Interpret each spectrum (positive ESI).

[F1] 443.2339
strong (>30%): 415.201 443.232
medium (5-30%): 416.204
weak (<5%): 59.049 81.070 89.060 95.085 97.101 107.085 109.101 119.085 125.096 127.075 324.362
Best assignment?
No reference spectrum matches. Formula: undetermined. Small ions: 127.075 C7H11O2+, 125.096 C8H13O+, 97.101 C7H13+. It comes off at 5.8 min.

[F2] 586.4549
strong (>30%): 87.044 [C4H7O2+] 89.060 [C4H9O2+] 133.086 [C6H13O3+] 371.227 [C16H35O9+]
medium (5-30%): 59.049 [C3H7O+] 69.070 [C5H9+] 97.101 [C7H13+] 125.096 [C8H13O+] 151.096 [C6H15O4+] 177.112 [C8H17O4+] 185.153 [C11H21O2+] 195.122 [C8H19O5+] 239.148 [C10H23O6+] 283.175 [C12H27O7+]
What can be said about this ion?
[M+NH4]+ of C29H60O10; a weak lead is CCCCCCCCCCCOCCOCCOCCOCCOCCOCCOCCOCCOCCO or something close to it. It comes off at 5.9 min.
Possible structures for C29H60O10 [M+NH4]+ (probability): CCCCCCCCCCCC(O)COCCOCCOCCOCCOCCOCCOCCOCCO (in silico) 0.11; CCCCCCCCCCCOCCOCCOCCOCCOCCOCCOCCOCCOCCO 0.05; something else 0.84

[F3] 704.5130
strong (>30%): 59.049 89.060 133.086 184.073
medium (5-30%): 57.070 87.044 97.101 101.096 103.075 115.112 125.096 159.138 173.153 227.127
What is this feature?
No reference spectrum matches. Formula: undetermined. Small ions: 173.153 C10H21O2+, 159.138 C9H19O2+, 133.086 C6H13O3+, 125.096 C8H13O+, 115.112 C7H15O+, 103.075 C5H11O2+, 101.096 C6H13O+, 97.101 C7H13+, 89.060 C4H9O2+, 87.044 C4H7O2+, 59.049 C3H7O+, 57.070 C4H9+. It comes off at 6.0 min.

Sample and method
Source given for the study: built environment
Acquired on: Q Exactive
Preparation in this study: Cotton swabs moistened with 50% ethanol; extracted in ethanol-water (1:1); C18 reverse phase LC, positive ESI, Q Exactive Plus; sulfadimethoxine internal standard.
Material: linoleum surface swab
Setting: research building
Surface location: floor_Lab
Method: C18 positive ESI Q Exactive Plus
Extract: 50% ethanol
Dataset: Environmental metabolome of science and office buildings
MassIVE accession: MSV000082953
